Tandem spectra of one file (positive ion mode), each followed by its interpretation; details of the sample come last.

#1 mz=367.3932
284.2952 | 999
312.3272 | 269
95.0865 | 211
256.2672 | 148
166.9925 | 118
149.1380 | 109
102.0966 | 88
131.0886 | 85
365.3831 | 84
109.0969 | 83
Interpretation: Small ions: 95.0865 C7H11+. Formula: undetermined. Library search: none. Retention 560 s.

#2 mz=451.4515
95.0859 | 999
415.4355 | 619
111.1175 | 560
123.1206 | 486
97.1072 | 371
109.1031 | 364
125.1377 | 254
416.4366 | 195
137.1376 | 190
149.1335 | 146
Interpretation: Tentative composition C30H59O2+. Retention 561 s.

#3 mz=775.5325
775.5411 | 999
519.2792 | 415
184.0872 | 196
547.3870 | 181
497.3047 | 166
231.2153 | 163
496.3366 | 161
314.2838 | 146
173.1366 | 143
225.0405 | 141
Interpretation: Formula: undetermined. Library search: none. Retention 563 s.

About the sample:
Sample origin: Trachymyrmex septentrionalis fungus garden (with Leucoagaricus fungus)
Instrument: maXis
Study design: Fungus gardens of the ant Trachymyrmex septentrionalis were collected from colonies at several sites and extracted with dichloromethane-methanol. The study is a survey of fungus garden chemistry by LC-MS/MS, with solvent blanks and standard mixes as controls.
Setting: North Carolina (colony collection site)
Latitude and longitude as deposited: 35.86 N, 78.76 W
Health: healthy
Material: fungus garden
Method: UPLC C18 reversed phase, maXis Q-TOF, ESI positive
Extract: dichloromethane-methanol 2:1
Title: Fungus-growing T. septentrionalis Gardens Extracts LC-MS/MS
